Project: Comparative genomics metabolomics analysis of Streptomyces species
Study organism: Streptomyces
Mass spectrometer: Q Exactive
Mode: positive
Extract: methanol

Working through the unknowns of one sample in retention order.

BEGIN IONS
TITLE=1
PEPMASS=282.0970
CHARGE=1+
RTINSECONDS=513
91.0547 9 C7H7+ benzyl/tropylium
100.0398 6 C4H6NO2+
101.0238 18 C4H5O3+
119.0495 26 C8H7O+
123.0443 18 C7H7O2+
136.0758 100 C8H10NO+ tyrosine immonium
147.0442 10 C9H7O2+
165.0547 29 C9H9O3+
182.0813 16 C9H12NO3+
200.0704 10 C12H10NO2+
218.0811 32 C12H12NO3+
236.0918 19 C12H14NO4+
254.1660 7
264.0869 10 C13H14NO5+
END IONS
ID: Likely O=C(O)CCC(=O)NC(Cc1ccc(O)cc1)C(=O)O (C13H15NO6, [M+H]+). Likely class: Carboxylic acids and derivatives.
Candidates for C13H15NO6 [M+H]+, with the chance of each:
0.73 O=C(O)CCC(=O)NC(Cc1ccc(O)cc1)C(=O)O
0.27 not listed

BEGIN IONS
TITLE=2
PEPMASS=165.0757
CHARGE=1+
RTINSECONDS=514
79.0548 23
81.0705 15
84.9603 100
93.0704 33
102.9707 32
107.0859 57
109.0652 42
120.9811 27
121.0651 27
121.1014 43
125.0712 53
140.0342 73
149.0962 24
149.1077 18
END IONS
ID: Composition C6H13O5+; not identified further. This scan alone may not settle the call. Some main peaks are unassigned, so the spectrum may be mixed.

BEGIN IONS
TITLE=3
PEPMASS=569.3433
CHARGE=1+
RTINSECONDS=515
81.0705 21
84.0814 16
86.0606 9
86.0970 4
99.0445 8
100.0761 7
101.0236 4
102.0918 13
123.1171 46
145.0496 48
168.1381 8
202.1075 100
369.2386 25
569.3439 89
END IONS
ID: Tentative formulas, best first: C29H49N2O9+ (score 0.60, explains 91%). If C29H49N2O9+: assigned ions: 369.2386 C19H33N2O5+, 202.1075 C9H16NO4+, 168.1381 C10H18NO+, 145.0496 C6H9O4+, 123.1171 C9H15+, 102.0918 C5H12NO+, 101.0236 C4H5O3+, 100.0761 C5H10NO+, 99.0445 C5H7O2+, 86.0970 C5H12N+, 86.0606 C4H8NO+, 84.0814 C5H10N+, 81.0705 C6H9+. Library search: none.
